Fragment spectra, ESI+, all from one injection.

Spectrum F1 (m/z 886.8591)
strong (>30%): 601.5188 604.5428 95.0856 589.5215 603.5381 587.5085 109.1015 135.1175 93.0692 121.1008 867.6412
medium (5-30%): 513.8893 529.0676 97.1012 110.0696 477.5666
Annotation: Fragments with one fitting formula: 121.1008 C9H13+, 97.1012 C7H13+, 95.0856 C7H11+. RT 1266 s. Collision energy 30.

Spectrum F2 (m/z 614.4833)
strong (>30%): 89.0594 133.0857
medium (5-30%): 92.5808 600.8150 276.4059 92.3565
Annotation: Main product ions: 133.0857 C6H13O3+, 89.0594 C4H9O2+. Likely formula C31H64O10 ([M+NH4]+, ion C31H68NO10+). Likely class: Organooxygen compounds. Estimated probability 0.72. RT 1267 s. Collision energy 30.
Structure candidates for C31H64O10 [M+NH4]+, most likely first: 18% CCCCCCCCCCCCCOCCOCCOCCOCCOCCOCCOCCOCCOCCO; 4% CCCCCCCOCCOCCOCCOCCOCCOCCOCCOCCOCCOCCCCCC; 78% not listed

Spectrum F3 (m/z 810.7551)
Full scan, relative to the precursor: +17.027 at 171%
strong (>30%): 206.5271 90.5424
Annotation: Best ion formula, uncertain: C50H100NO6+. This scan alone may not settle the call. Some main peaks are unassigned, so the spectrum may be mixed. RT 1269 s. Collision energy 30.

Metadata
Species: Caenorhabditis elegans
Instrument: Thermo Orbitrap ID-X Tribrid
Time: day 1 adult
Medium: NGM plates with OP50, 51 mM NaCl
Genotype: wild type
Material: whole worms (day 1 adults)
Method: positive mode lipidomics, C18
This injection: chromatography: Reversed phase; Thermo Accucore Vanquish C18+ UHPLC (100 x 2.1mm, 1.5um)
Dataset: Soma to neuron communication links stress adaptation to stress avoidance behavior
